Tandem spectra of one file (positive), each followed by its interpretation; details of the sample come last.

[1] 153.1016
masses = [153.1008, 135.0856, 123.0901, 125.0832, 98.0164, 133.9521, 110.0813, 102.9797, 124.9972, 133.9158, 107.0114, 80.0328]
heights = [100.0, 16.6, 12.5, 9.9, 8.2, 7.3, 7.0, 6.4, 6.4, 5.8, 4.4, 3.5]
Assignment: Losses from the precursor: CH2O to 123.0901. Tentative composition C8H13N2O+. A better scan would help confirm this. Retention 1.1 min.

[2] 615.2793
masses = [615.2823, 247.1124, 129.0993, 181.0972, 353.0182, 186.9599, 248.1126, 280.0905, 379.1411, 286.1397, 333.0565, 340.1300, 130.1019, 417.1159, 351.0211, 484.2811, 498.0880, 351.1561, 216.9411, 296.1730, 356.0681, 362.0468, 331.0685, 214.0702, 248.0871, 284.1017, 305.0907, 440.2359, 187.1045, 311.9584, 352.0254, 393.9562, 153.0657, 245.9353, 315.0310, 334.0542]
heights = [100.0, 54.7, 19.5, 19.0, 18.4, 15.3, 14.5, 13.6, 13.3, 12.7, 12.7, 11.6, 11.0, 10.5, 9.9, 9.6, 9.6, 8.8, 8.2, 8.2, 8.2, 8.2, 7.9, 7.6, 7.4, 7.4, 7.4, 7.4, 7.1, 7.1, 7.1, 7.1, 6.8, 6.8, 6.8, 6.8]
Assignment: C26H43N6O9S+; most likely C26H42N6O9S as [M+H]+. No structure assigned. Class: Polypeptides. A better scan would help confirm this. Retention 1.5 min.

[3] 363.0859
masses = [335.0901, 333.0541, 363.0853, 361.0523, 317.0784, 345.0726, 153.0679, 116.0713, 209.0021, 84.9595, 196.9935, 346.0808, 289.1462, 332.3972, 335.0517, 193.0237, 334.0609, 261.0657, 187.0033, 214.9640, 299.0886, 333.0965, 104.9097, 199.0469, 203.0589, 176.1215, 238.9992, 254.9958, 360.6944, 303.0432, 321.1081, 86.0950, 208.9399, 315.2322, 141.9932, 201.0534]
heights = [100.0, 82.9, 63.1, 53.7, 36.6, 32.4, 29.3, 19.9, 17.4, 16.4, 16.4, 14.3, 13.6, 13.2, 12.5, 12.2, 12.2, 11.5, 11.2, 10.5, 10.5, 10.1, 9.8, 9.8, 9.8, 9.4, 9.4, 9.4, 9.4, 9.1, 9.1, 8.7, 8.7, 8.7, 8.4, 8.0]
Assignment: Losses from the precursor: H2O to 345.0726, CO to 335.0901, CH2O2 to 317.0784. Tentative composition C21H15O6+. Much of the strong signal is not assigned to this ion. Retention 1.5 min.

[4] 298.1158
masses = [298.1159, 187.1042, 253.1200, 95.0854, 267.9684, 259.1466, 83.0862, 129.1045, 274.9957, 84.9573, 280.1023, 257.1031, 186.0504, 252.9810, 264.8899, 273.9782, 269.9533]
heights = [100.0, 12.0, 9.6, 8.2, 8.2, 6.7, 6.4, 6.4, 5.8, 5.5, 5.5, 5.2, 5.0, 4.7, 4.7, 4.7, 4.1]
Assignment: Composition C14H17N3NaO3+; not identified further. This ion alone may not settle the call. Retention 1.2 min.

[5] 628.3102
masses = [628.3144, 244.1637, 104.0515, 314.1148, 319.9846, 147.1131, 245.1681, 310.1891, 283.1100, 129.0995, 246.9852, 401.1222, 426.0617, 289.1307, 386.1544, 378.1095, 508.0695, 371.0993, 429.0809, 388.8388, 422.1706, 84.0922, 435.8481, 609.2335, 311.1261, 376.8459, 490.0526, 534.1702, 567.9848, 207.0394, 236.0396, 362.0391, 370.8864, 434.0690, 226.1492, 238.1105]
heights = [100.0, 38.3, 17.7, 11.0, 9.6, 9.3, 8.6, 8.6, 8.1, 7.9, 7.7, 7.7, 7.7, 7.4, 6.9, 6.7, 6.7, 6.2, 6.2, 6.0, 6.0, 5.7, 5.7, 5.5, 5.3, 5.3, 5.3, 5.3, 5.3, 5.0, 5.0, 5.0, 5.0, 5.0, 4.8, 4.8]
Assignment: C27H46N7O8S+; most likely C27H45N7O8S as [M+H]+. No structure assigned. Class: Polypeptides. A better scan would help confirm this. Retention 1.5 min.
Structure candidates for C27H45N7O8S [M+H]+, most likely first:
- CSCCC(NC(=O)C(C)NC(=O)C1CCC(=O)N1)C(=O)NC(C)C(=O)N1CCCC1C(=O)NC(CCCCN)C(=O)O (in silico) (16%)
- other (84%)

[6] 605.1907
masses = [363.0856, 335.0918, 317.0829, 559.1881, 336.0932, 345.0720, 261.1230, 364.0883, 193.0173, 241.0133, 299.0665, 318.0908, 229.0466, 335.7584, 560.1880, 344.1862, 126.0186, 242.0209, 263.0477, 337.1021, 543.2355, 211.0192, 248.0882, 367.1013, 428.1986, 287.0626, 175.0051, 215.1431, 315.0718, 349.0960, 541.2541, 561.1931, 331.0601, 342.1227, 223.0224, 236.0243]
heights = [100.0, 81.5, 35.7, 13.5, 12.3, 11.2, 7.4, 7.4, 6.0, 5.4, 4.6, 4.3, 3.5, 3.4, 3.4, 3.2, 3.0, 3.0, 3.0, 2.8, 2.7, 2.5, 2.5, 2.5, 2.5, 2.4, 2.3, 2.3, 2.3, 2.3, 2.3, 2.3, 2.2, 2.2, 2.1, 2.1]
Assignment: Tentative formulas, best first: C35H29N2O8+ (90% of fragment height). Retention 1.5 min.

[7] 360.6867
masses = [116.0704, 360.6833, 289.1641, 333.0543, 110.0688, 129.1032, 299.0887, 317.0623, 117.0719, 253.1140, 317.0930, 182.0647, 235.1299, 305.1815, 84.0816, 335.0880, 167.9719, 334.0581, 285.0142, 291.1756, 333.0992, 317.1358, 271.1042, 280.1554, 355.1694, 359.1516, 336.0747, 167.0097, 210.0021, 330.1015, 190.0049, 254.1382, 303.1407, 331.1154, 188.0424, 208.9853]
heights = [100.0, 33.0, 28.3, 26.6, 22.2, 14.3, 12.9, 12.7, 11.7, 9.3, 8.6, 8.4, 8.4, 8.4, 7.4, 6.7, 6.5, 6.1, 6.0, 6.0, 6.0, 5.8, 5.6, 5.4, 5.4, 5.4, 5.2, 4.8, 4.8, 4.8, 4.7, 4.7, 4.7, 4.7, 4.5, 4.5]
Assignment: Low-mass fragments fit 116.0704 C5H10NO2+, 84.0816 C5H10N+. Retention 1.6 min.

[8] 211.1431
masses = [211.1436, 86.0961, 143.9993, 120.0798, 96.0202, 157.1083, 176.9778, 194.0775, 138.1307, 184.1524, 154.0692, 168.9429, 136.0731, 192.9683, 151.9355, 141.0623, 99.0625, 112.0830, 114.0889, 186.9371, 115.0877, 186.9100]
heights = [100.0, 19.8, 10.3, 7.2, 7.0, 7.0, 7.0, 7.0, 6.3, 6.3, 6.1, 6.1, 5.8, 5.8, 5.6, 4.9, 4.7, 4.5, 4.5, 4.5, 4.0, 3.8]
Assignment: Losses from the precursor: C3H9NO2 to 120.0798. Composition C11H19N2O2+; not identified further. A better scan would help confirm this. Retention 1.2 min.

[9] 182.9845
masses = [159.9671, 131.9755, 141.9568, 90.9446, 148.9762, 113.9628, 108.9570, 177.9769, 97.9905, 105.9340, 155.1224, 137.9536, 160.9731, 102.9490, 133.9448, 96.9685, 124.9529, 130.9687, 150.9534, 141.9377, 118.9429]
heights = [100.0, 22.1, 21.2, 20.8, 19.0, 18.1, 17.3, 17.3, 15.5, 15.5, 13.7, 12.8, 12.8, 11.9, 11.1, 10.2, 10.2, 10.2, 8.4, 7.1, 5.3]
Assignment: Likely inorganic or metal-containing ion. A better scan would help confirm this. Retention 1.2 min.

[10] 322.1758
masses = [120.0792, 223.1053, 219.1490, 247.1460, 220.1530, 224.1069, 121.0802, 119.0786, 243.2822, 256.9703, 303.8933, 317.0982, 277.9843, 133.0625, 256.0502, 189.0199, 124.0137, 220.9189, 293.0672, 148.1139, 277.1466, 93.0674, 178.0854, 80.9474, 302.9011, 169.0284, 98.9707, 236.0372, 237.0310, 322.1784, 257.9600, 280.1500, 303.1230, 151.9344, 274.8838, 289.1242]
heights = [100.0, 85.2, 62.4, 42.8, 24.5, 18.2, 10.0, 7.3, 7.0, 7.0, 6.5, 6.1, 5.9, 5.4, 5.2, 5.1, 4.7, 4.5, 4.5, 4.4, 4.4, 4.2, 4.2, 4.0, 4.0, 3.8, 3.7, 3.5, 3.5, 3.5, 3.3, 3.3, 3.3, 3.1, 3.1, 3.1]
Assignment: Composition C16H24N3O4+; not identified further. A better scan would help confirm this. Retention 1.2 min.

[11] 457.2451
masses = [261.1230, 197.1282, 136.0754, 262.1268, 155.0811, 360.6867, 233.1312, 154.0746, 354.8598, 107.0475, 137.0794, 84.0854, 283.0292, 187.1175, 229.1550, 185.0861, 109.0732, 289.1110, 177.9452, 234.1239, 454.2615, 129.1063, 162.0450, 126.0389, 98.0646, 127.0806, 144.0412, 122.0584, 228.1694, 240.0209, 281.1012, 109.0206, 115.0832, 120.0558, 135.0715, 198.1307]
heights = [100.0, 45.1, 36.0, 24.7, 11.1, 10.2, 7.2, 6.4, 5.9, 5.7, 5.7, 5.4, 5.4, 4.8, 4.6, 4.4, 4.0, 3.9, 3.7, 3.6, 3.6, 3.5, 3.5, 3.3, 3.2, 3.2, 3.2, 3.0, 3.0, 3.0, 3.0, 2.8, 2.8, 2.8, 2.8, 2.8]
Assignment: Tentatively Mabetailiamide, CC(C)C1NC(=O)C2CCCN2C(=O)C(Cc2ccc(O)cc2)NC(=O)C2CCCN2C1=O or a related isomer (C24H32N4O5, [M+H]+). Class: Carboxylic acids and derivatives. Retention 1.5 min.
Structure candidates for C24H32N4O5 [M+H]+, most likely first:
- Mabetailiamide, CC(C)C1NC(=O)C2CCCN2C(=O)C(Cc2ccc(O)cc2)NC(=O)C2CCCN2C1=O (56%)
- other (44%)

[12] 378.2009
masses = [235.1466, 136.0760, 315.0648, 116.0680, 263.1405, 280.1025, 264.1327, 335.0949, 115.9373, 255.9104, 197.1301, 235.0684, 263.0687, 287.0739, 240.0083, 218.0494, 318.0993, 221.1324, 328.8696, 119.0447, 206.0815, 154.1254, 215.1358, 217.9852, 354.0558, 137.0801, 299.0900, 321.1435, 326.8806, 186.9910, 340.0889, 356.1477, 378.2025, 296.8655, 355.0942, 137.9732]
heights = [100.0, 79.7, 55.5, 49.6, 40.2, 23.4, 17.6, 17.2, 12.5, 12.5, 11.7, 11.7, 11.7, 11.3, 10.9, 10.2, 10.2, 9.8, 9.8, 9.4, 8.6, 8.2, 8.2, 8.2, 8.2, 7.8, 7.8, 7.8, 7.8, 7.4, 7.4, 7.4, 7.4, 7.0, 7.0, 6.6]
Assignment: Tentative composition C19H28N3O5+. Retention 1.6 min.
Structure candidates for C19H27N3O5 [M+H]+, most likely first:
- Val-Tyr-Pro, CC(C)C(N)C(=O)NC(Cc1ccc(O)cc1)C(=O)N1CCCC1C(=O)O (30%)
- Tyr-Val-Pro, CC(C)C(NC(=O)C(N)Cc1ccc(O)cc1)C(=O)N1CCCC1C(=O)O (13%)
- other (57%)

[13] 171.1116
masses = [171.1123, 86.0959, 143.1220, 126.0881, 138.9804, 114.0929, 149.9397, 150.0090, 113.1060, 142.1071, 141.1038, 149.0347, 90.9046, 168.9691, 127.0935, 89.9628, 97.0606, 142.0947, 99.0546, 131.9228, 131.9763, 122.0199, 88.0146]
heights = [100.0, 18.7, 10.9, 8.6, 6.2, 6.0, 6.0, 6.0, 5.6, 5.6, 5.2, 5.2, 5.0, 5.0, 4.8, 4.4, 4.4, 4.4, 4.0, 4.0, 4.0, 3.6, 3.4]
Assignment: Composition C8H15N2O2+; not identified further. A better scan would help confirm this. Retention 1.0 min.

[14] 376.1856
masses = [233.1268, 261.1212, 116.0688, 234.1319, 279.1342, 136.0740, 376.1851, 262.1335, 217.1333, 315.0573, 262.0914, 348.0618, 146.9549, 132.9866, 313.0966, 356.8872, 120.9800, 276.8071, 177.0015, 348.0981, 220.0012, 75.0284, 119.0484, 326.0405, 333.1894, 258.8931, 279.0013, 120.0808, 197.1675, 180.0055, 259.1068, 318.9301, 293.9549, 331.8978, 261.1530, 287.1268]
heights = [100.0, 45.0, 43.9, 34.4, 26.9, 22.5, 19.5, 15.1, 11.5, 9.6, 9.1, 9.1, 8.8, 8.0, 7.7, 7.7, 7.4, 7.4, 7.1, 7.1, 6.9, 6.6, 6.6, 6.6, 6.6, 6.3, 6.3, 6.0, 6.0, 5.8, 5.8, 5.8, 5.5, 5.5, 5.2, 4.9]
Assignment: Tentative composition C19H26N3O5+. Retention 1.1 min.
Structure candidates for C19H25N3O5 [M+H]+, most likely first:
- Pro-Tyr-Pro, O=C(NC(Cc1ccc(O)cc1)C(=O)N1CCCC1C(=O)O)C1CCCN1 (21%)
- Tyr-Pro-Pro, NC(Cc1ccc(O)cc1)C(=O)N1CCCC1C(=O)N1CCCC1C(=O)O (8%)
- other (71%)

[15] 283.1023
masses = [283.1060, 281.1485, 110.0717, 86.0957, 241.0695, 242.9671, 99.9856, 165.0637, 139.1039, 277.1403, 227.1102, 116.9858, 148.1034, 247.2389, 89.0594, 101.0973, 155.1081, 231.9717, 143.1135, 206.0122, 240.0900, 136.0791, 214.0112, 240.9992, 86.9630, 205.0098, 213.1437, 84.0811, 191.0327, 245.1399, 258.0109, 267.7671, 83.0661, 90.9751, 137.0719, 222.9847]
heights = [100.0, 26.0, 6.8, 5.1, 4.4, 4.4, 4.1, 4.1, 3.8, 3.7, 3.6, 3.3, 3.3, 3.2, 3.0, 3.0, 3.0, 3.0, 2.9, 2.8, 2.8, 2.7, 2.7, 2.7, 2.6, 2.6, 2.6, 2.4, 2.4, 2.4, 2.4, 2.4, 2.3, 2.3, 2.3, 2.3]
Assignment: Low-mass fragments fit 89.0594 C4H9O2+, 86.0957 C5H12N+, 84.0811 C5H10N+. Commonly read as 86.0957 (leucine or isoleucine immonium), though other structures fit. Retention 1.4 min.

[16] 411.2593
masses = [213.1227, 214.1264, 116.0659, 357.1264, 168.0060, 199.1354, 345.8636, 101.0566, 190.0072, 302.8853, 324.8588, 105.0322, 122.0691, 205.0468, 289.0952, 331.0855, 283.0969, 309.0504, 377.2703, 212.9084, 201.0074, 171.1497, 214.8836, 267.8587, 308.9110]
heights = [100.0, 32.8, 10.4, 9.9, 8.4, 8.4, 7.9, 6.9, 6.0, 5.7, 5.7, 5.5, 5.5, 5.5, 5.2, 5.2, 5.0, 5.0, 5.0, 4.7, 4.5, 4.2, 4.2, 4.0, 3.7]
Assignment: C20H35N4O5+; most likely C20H34N4O5 as [M+H]+. No structure assigned. A better scan would help confirm this. Retention 1.6 min.
Structure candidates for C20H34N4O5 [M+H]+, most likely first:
- CC(C)C(N)C(=O)NC(C(=O)N1CCCC1C(=O)N1CCCC1C(=O)O)C(C)C (28%)
- other (72%)

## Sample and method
Organism listed for the study: Homo sapiens
MS platform: maXis
Preparation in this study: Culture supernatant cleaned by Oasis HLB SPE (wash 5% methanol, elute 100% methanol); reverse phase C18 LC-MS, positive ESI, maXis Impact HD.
This injection: extract: SPE, 100% methanol elution; strain: Propionibacterium acnes HL025PA1; material: culture supernatant; medium: tryptic soy broth; setting: anaerobic; method: C18 reverse phase, positive ESI, maXis Impact HD
Data set: HMP cultures full set
